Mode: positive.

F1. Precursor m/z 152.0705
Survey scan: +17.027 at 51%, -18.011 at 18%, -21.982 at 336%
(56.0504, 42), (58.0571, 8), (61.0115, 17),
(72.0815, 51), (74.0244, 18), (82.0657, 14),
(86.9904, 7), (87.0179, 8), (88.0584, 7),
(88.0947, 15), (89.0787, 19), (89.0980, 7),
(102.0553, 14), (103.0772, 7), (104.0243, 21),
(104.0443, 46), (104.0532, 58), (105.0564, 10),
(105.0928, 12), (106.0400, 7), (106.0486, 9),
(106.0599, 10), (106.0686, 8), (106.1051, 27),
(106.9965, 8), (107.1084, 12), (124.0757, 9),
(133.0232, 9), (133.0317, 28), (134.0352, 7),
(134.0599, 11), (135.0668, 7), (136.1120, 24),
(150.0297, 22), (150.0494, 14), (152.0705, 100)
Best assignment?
The ion is C8H10NO2+. Observed at 8.2 min. Collision energy 30.

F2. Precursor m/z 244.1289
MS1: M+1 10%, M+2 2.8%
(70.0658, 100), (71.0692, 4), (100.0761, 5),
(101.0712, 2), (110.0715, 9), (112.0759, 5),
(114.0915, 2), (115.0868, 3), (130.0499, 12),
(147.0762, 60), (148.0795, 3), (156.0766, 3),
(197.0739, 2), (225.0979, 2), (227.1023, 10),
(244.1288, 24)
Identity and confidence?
Tentatively Pro-Gln, NC(=O)CCC(NC(=O)C1CCCN1)C(=O)O or a related isomer (C10H17N3O4, [M+H]+). Class: Carboxylic acids and derivatives. Observed at 8.2 min. Collision energy 30.
Peak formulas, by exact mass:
- 244.1288 C10H18N3O4+ precursor
- 227.1023 C10H15N2O4+ (loss of NH3)
- 147.0762 C5H11N2O3+ (loss of C5H7NO)
- 130.0499 C5H8NO3+
- 112.0759 C6H10NO+
- 110.0715 C5H8N3+
- 100.0761 C5H10NO+
- 70.0658 C4H8N+
Candidates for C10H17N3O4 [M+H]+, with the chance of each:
- Pro-Gln, NC(=O)CCC(NC(=O)C1CCCN1)C(=O)O, p=0.60
- other, p=0.40

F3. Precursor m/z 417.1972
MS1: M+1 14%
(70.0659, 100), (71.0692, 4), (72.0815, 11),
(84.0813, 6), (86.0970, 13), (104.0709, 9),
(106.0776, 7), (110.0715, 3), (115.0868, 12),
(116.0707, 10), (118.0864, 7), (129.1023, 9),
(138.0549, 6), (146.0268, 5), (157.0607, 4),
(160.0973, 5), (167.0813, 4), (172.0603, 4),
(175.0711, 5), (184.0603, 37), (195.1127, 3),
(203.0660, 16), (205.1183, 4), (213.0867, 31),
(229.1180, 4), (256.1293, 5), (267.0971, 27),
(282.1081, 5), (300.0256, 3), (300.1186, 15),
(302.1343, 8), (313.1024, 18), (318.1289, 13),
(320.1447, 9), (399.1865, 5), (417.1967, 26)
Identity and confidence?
Best ion formula, uncertain: C17H29N4O8+. This spectrum alone may not be enough to confirm it. Observed at 8.2 min. Collision energy 30.
Peak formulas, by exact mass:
- 417.1967 C17H29N4O8+ precursor
- 399.1865 C17H27N4O7+ (loss of H2O)
- 320.1447 C12H22N3O7+ (loss of C5H7NO)
- 318.1289 C12H20N3O7+ (loss of C5H9NO)
- 313.1024 C13H17N2O7+
- 302.1343 C12H20N3O6+
- 300.1186 C12H18N3O6+
- 282.1081 C12H16N3O5+
- 267.0971 C12H15N2O5+
- 256.1293 C11H18N3O4+
- 229.1180 C10H17N2O4+
- 213.0867 C9H13N2O4+
- 203.0660 C7H11N2O5+
- 184.0603 C8H10NO4+
- 175.0711 C6H11N2O4+
- 172.0603 C7H10NO4+
- 160.0973 C7H14NO3+
- 138.0549 C7H8NO2+
- 129.1023 C6H13N2O+
- 118.0864 C5H12NO2+
- 116.0707 C5H10NO2+
- 115.0868 C5H11N2O+
- 104.0709 C4H10NO2+
- 86.0970 C5H12N+
- 84.0813 C5H10N+
- 72.0815 C4H10N+
- 70.0659 C4H8N+

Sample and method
Sample origin: Mus musculus gut microbiota
Instrument: Thermo Q Exactive Orbitrap
Treatment: 13C-inulin
Method: HILIC positive mode
Dose: 4 g/L
Material: culture medium of fecal microbiota
Time: 24 h
Run details: matrix: Media
Data set: Analysis of metabolites in gut microbioal culture media and microbial cells
Repository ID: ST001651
